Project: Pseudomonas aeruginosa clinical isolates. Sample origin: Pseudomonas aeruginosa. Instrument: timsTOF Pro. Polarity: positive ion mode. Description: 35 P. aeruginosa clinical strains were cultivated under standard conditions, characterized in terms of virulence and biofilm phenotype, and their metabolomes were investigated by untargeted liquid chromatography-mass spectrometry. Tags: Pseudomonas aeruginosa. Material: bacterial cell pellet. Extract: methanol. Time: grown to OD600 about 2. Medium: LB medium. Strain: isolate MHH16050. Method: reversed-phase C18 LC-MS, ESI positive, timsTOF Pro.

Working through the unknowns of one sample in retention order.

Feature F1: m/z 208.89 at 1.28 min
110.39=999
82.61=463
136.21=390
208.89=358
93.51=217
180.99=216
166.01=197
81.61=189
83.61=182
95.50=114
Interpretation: Likely inorganic or metal-containing ion. A better scan would help confirm this. (p = 0.59)

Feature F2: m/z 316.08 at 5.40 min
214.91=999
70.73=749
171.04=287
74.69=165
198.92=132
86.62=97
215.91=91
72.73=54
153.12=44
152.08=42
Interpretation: Composition C14H15NNaO6+; not identified further. This ion alone may not settle the call.

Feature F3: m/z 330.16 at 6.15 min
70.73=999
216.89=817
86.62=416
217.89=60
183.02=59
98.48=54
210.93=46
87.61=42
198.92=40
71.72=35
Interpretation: Tentative composition C14H24N3O6+. A better scan would help confirm this.

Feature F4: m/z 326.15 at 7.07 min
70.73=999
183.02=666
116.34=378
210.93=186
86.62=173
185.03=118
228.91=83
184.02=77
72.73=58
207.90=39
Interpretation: Tentative composition C13H25KN3O4+. This ion alone may not settle the call.

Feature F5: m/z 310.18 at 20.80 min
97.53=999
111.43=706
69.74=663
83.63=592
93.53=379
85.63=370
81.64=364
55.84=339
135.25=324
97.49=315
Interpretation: Tentative composition C18H25NNaO2+. This ion alone may not settle the call.

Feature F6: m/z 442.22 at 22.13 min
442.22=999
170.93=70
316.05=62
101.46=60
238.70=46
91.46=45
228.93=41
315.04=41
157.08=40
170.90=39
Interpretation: Tentative composition C26H28N5O2+. This ion alone may not settle the call.
